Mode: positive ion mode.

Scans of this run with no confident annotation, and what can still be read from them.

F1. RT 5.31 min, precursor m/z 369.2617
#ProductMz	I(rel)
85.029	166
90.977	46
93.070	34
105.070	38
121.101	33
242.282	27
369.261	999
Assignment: Low-mass fragments fit 121.101 C9H13+, 105.070 C8H9+, 93.070 C7H9+, 85.029 C4H5O2+.

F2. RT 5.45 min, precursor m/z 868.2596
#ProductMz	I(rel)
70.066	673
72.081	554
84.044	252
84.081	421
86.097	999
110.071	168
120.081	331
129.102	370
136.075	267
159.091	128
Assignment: Low-mass fragments fit 159.091 C10H11N2+, 129.102 C6H13N2O+, 120.081 C8H10N+, 110.071 C5H8N3+, 86.097 C5H12N+, 84.081 C5H10N+, 84.044 C4H6NO+, 72.081 C4H10N+, 70.066 C4H8N+. Possible markers: 120.081 (phenylalanine immonium), 110.071 (histidine immonium), 86.097 (leucine or isoleucine immonium).

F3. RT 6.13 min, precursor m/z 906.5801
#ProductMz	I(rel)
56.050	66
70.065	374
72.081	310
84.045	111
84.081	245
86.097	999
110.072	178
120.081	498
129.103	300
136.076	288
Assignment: Low-mass fragments fit 136.076 C8H10NO+, 129.103 C6H13N2O+, 120.081 C8H10N+, 110.072 C5H8N3+, 86.097 C5H12N+, 84.081 C5H10N+, 84.045 C4H6NO+, 72.081 C4H10N+, 70.065 C4H8N+, 56.050 C3H6N+. Possible markers: 136.076 (tyrosine immonium), 120.081 (phenylalanine immonium), 110.072 (histidine immonium).

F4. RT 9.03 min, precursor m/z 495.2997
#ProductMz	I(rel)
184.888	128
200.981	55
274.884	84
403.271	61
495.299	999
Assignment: Composition C29H45NaO3P+; not identified further. This ion alone may not settle the call.
